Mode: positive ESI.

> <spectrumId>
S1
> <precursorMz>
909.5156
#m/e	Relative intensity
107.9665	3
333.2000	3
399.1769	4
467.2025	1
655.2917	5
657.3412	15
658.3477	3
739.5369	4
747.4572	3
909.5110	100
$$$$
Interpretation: Not annotated. Eluted at 1136 s.

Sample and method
Species: Nostoc punctiforme
MS platform: Q Exactive
Preparation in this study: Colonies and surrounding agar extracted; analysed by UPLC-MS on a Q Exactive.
Extract: agar surrounding colonies
Genotype: pks2 knockout
Strain: ATCC 29133 (PCC 73102)
Project: Nostoc punctiforme ATCC 29133
